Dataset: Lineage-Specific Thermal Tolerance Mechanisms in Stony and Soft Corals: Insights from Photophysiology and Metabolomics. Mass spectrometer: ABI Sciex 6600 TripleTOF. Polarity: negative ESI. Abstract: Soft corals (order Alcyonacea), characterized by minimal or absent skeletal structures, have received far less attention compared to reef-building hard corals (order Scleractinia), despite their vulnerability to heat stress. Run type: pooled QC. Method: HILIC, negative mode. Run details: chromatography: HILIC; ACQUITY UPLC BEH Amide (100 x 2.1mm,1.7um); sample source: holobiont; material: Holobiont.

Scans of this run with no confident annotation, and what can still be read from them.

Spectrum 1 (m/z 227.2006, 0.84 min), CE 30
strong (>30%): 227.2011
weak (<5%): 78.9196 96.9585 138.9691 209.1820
Ion formula probably C14H27O2-.

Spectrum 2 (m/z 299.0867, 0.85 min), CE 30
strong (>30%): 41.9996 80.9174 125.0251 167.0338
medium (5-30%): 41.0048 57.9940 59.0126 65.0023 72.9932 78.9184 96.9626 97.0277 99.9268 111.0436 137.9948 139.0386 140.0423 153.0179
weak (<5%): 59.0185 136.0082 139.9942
Ranked ion formulas (unconfirmed): C12H15N2O7- (77% of fragment height). Top candidate: [M-H]- of C12H16N2O7. Under C12H15N2O7-: fragments: 167.0338 C8H7O4-, 153.0179 C7H5O4-, 139.0386 C7H7O3-, 125.0251 C6H5O3-, 111.0436 C6H7O2-, 97.0277 C5H5O2-, 72.9932 C2HO3-, 65.0023 C4HO-, 59.0126 C2H3O2-, 57.9940 CNO2-, 41.9996 CNO-, 41.0048 C2HO-.

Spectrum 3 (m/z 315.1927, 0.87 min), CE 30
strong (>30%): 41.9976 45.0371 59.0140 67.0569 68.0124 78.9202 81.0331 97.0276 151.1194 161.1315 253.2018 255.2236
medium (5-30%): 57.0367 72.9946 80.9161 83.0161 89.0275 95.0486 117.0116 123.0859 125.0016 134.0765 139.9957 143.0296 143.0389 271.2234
Ion formula probably C20H27O3-. A better scan would help confirm this. Much of the strong signal is not assigned to this ion.

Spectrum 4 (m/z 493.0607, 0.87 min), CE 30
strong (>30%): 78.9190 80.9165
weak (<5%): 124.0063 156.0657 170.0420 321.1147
Reads as inorganic or metal-containing ion.

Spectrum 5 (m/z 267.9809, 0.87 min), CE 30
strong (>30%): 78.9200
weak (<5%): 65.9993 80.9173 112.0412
Reads as inorganic or metal-containing ion.

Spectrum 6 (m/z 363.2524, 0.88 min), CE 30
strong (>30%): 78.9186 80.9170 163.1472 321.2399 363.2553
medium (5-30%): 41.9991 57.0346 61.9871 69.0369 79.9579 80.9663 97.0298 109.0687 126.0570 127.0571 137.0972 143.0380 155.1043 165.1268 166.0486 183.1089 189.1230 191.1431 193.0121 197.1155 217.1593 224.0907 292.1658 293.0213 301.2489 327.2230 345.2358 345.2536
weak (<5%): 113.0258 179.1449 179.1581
Ion formula probably C22H35O4-. Much of the strong signal is not assigned to this ion.

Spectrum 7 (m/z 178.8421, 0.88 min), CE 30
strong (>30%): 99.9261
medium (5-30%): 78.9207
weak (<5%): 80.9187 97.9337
Reads as inorganic or metal-containing ion.

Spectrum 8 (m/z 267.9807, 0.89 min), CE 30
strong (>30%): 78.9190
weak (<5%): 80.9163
Reads as inorganic or metal-containing ion.

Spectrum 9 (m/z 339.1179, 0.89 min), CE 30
strong (>30%): 124.0392 [C6H6NO2-]
medium (5-30%): 78.9185 80.9159 80.9623 96.0096 [C4H2NO2-] 112.0401 [C5H6NO2-] 134.0426 156.0690
weak (<5%): 52.0194 57.9753 65.9969 [C3NO-] 110.0253 126.0460 126.0531 142.0521 244.1032
Ion formula probably C15H19N2O7-.

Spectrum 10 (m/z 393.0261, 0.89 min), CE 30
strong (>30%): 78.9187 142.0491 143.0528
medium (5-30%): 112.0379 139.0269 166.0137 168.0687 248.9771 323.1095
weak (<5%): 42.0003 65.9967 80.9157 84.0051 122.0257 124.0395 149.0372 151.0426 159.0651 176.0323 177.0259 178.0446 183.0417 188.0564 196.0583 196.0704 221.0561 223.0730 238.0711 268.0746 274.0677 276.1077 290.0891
Reads as magnesium adduct ion (MgC13H14O11Na-). The spectrum may be mixed.

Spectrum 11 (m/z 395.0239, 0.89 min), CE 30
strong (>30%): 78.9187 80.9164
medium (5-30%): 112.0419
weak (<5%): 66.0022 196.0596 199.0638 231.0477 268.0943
Reads as inorganic or metal-containing ion.

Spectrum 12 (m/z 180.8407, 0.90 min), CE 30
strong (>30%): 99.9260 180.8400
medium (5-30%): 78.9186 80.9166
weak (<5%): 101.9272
Reads as inorganic or metal-containing ion.

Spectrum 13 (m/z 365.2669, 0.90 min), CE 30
strong (>30%): 347.2564 [C22H35O3-]
medium (5-30%): 80.9160 365.2702 [C22H37O4- (precursor)]
weak (<5%): 303.2678
Likely formula C22H38O4 ([M-H]-, ion C22H37O4-).
Ranked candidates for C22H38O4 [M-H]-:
  CCCCC(C)(C)C=CCC1C(O)CC(=O)C1CCCCCCC(=O)O 0.12
  8,13-dimethylicosa-8,12-dienedioic acid, CC(=CCCC=C(C)CCCCCCC(=O)O)CCCCCCC(=O)O 0.05
  something else 0.83

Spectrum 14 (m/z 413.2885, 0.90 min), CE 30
strong (>30%): 293.1740 321.2401 [C20H33O3-] 325.2006 [C18H29O5-]
medium (5-30%): 167.1426 [C11H19O-] 169.1214 [C10H17O2-] 211.1317 [C12H19O3-] 239.1640 [C14H23O3-] 241.1790 [C14H25O3-] 249.1845 [C16H25O2-] 255.1580 [C14H23O4-] 265.1797 [C16H25O3-] 283.2221 333.2397 [C21H33O3-] 345.2399 [C22H33O3-] 363.2514 [C22H35O4-]
weak (<5%): 71.0137 78.9177 115.0754 127.1103 141.0911 151.1121 178.0993 183.1311 192.1126 224.0192 275.1626 277.1783 281.2094 292.1675 301.2544 303.2274 306.1775 307.1886 319.2605 335.2585 347.2624
Ion formula probably C23H41O6-.

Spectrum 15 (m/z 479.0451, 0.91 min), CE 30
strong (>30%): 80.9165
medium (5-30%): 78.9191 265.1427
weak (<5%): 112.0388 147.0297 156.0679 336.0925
Reads as inorganic or metal-containing ion. A better scan would help confirm this.
